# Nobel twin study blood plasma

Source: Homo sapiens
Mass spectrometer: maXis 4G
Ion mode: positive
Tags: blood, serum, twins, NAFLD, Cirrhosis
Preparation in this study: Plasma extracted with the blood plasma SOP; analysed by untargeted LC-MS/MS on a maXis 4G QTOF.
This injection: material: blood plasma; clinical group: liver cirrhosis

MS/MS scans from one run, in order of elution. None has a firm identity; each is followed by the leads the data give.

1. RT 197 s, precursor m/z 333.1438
196.0788 4
197.0827 4
212.0988 6
227.1170 16 C14H15N2O+
240.0915 13
241.0975 5
242.1024 5
255.1129 74
256.1122 6
257.1226 5
283.1097 6
301.1179 100 C16H17N2O4+ (loss of CH4O)
302.1233 16
331.2039 5
Interpretation: Ion C17H21N2O5+, likely [M+H]+ of C17H20N2O5; structure open. A better scan would help confirm this.

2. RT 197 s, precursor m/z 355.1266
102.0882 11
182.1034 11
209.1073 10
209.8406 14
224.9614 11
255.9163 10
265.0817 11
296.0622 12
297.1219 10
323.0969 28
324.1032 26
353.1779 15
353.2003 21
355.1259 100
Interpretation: Best ion formula, uncertain: C17H20N2NaO5+. A better scan would help confirm this.

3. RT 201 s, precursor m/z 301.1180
197.0687 6
198.0817 14
212.0967 9
213.1031 11
214.0682 12
225.0668 11
226.0721 15 C13H10N2O2+•
226.1059 7
240.0869 17
241.0956 52 C14H13N2O2+ (loss of C2H4O2)
242.1012 12
283.1059 100 C16H15N2O3+ (loss of H2O)
299.1330 6
301.1146 35 C16H17N2O4+ (precursor)
Interpretation: Ion C16H17N2O4+, likely [M+H]+ of C16H16N2O4; structure open.

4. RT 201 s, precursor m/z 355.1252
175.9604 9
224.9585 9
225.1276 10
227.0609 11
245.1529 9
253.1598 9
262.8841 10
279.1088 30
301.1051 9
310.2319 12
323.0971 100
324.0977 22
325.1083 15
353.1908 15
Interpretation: Ion formula C17H20N2NaO5+; adduct and structure open. This ion alone may not settle the call.

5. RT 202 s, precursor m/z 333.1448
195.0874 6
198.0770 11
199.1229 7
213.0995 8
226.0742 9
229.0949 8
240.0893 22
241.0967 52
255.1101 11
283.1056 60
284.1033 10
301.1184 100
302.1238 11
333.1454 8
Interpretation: Ion C17H21N2O5+, likely [M+H]+ of C17H20N2O5; structure open.

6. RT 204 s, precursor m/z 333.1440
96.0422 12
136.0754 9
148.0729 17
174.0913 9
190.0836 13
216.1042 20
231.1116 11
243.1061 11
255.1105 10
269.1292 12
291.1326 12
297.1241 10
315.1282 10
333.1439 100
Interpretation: Ion formula C17H21N2O5+; adduct and structure open. A better scan would help confirm this.

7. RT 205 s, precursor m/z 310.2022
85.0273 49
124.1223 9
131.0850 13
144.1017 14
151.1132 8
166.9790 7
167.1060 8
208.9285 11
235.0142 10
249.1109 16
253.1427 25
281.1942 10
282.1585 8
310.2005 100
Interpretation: Ion formula C17H28NO4+; adduct and structure open. A better scan would help confirm this.

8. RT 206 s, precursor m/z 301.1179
122.0589 14 C7H8NO+
174.9989 14
210.0938 20
227.1168 46 C14H15N2O+ (loss of C2H2O3)
239.0887 13
240.0904 17
241.0927 13
255.1118 100 C15H15N2O2+ (loss of CH2O2)
256.1201 25 C15H16N2O2+•
257.1214 21
283.1075 42 C16H15N2O3+ (loss of H2O)
284.1134 15
299.1969 14
301.1189 48 C16H17N2O4+ (precursor)
Interpretation: Ion C16H17N2O4+, likely [M+H]+ of C16H16N2O4; structure open.

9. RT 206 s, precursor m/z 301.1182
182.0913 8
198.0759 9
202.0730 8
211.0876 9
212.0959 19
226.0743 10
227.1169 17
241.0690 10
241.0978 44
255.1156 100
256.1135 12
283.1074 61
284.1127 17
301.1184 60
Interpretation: Ion formula C16H17N2O4+; adduct and structure open.

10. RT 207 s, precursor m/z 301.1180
170.0833 7
184.0942 9
212.0984 21
213.1032 12
226.0732 10 C13H10N2O2+•
240.0883 12 C14H12N2O2+•
241.0969 50 C14H13N2O2+ (loss of C2H4O2)
242.0973 8
255.1109 33 C15H15N2O2+ (loss of CH2O2)
283.0581 12
283.1074 100 C16H15N2O3+ (loss of H2O)
284.1037 24
299.1359 10
301.1176 96 C16H17N2O4+ (precursor)
Interpretation: Ion C16H17N2O4+, likely [M+H]+ of C16H16N2O4; structure open.

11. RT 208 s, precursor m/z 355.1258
194.0314 11 C8H6N2O4+•
233.0030 10
253.2020 9
268.9840 11
272.9612 8
279.1088 14 C15H16N2NaO2+ (loss of C2H4O3)
280.1182 11 C17H16N2O2+•
314.0727 8
323.0995 100 C16H16N2NaO4+ (loss of CH4O)
324.0975 16
341.1314 9
345.1024 12
353.2046 9
355.1256 91 C17H20N2NaO5+ (precursor)
Interpretation: Best ion formula, uncertain: C17H20N2NaO5+. A better scan would help confirm this.

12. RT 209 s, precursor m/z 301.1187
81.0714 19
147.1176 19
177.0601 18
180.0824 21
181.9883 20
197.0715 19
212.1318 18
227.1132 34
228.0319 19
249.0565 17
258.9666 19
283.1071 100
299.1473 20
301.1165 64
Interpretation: Ion formula C16H17N2O4+; adduct and structure open. A better scan would help confirm this.

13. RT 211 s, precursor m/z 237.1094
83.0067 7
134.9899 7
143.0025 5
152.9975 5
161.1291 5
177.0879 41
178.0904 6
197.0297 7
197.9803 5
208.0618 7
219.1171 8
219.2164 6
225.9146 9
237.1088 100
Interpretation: Best ion formula, uncertain: C11H18NaO4+.

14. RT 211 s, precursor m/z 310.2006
83.0491 6 C5H7O+
85.0273 60 C4H5O2+
95.0856 8 C7H11+
123.0166 7
152.0598 8
157.0506 12 C10H7NO+•
161.0953 5 C11H13O+
251.1240 13
253.1438 10
289.9458 7
290.1121 15
293.1147 6
308.2349 6
310.2011 100 C17H28NO4+ (precursor)
Interpretation: Ion C17H28NO4+, likely [M+H]+ of C17H27NO4; structure open.

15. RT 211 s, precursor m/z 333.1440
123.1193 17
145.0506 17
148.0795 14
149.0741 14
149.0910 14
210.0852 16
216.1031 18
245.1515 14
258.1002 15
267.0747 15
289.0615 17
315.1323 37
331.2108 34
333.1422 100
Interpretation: Ion formula C17H21N2O5+; adduct and structure open. A better scan would help confirm this.

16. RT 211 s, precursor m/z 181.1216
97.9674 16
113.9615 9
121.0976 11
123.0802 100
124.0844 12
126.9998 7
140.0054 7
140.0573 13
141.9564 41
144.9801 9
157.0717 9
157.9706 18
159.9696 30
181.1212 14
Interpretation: Best ion formula, uncertain: C11H17O2+. A better scan would help confirm this.

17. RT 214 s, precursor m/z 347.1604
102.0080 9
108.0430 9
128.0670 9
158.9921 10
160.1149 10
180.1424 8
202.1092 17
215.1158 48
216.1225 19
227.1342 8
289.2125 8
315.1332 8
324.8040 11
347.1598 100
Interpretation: Best ion formula, uncertain: C18H23N2O5+. A better scan would help confirm this.

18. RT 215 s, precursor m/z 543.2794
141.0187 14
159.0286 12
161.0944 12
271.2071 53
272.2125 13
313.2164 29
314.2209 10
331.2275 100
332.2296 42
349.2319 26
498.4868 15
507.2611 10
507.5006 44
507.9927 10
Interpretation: Ion formula C27H43O11+; adduct and structure open. A better scan would help confirm this.

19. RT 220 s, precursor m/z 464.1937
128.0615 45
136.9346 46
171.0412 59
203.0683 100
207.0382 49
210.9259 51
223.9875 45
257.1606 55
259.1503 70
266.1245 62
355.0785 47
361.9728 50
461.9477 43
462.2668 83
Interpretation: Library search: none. No confident formula.

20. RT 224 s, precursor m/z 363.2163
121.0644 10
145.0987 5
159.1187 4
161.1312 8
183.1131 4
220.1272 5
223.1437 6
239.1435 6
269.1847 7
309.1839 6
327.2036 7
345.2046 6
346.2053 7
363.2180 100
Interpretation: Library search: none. No confident formula. Precursor loses H2O to 345.2046, 3 H2O to 309.1839. Fragments with one fitting formula: 161.1312 C12H17+, 121.0644 C8H9O+.

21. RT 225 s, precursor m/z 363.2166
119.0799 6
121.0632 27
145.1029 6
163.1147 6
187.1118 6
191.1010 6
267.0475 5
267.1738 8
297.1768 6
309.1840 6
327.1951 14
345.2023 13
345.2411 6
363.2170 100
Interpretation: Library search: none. No confident formula. Precursor loses 2 H2O to 327.1951, 3 H2O to 309.1840.

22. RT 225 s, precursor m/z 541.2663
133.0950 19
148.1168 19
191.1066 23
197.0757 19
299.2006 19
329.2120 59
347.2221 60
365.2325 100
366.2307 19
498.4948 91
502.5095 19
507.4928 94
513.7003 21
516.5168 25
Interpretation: Best ion formula, uncertain: C27H41O11+. A better scan would help confirm this. Much of the strong signal is not assigned to this ion.

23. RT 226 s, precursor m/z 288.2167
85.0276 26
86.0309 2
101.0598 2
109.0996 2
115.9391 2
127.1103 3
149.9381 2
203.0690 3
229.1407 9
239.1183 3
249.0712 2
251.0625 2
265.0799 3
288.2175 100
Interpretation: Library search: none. No confident formula. Fragments with one fitting formula: 101.0598 C5H9O2+, 85.0276 C4H5O2+.

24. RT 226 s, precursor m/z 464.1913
137.0587 4
143.0488 4 C10H7O+
161.0602 3
175.0779 4
188.0474 6
203.0684 39 C12H11O3+
204.0730 3
288.1588 100 C17H22NO3+
289.1614 16
290.1652 4
327.1378 3
433.0386 3
461.2683 3
464.1886 9 C23H30NO9+ (precursor)
Interpretation: Best ion formula, uncertain: C23H30NO9+. A better scan would help confirm this.

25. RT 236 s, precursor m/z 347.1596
115.0376 22 C5H7O3+
174.0882 6
178.0833 7
188.0746 9
189.1010 7 C11H13N2O+
190.0847 21 C11H12NO2+
191.0797 41 C10H11N2O2+
212.0901 10 C10H14NO4+
216.1030 25
231.1106 24
233.1290 13
315.1336 9 C17H19N2O4+ (loss of CH4O)
329.1553 20
347.1599 100 C18H23N2O5+ (precursor)
Interpretation: Ion C18H23N2O5+, likely [M+H]+ of C18H22N2O5; structure open.

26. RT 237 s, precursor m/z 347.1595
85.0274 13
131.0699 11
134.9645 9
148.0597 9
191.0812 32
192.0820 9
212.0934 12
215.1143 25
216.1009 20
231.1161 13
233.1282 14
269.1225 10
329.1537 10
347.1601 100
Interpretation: Best ion formula, uncertain: C18H23N2O5+. A better scan would help confirm this.

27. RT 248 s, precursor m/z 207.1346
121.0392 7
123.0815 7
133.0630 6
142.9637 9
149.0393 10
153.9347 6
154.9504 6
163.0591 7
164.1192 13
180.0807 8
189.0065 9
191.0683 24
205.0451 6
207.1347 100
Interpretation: Best ion formula, uncertain: C11H20NaO2+. This ion alone may not settle the call.

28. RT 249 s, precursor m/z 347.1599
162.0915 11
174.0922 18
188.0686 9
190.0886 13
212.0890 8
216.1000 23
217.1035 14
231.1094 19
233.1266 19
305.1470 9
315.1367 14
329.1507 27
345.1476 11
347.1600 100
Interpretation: Ion formula C18H23N2O5+; adduct and structure open. A better scan would help confirm this.

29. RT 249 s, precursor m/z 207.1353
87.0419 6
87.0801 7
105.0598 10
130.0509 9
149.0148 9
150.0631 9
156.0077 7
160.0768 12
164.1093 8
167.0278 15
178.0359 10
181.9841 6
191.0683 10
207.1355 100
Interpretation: Best ion formula, uncertain: C11H20NaO2+. This ion alone may not settle the call.
